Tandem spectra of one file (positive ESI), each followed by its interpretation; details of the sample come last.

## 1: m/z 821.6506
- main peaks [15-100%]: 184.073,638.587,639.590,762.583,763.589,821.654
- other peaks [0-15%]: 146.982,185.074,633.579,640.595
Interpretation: Tentative composition C46H91N2NaO6P+. Estimated probability 0.74. RT 8.9 min.
Peak assignments: 146.982 = C2H5NaO4P+; 821.654 = C46H91N2NaO6P+ (precursor)

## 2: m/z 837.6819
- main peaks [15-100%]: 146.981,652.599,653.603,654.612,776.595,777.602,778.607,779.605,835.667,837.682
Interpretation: Composition C47H95N2NaO6P+; not identified further. Estimated probability 0.94. RT 9.7 min.
Peak assignments: 778.607 = C44H86NNaO6P+; 779.605 = C43H85N2NaO6P+; 837.682 = C47H95N2NaO6P+ (precursor)

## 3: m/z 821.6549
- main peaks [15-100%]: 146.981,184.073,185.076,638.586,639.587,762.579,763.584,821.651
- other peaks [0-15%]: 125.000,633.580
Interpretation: Tentative composition C46H91N2NaO6P+. Estimated probability 0.74. RT 9.4 min.
Peak assignments: 146.981 = C2H5NaO4P+; 762.579 = C43H82NNaO6P+; 821.651 = C46H91N2NaO6P+ (precursor)

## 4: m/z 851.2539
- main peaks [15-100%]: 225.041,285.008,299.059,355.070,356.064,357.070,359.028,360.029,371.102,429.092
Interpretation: Likely siloxane background ion. Estimated probability 0.95. RT 10.9 min.

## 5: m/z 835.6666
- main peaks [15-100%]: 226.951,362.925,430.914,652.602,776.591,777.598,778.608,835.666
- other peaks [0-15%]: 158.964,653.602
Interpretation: Composition C47H93N2NaO6P+; not identified further. This scan alone may not settle the call. RT 13.2 min.

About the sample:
Acquired on: maXis
Method: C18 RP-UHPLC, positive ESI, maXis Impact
Run type: blank
Study: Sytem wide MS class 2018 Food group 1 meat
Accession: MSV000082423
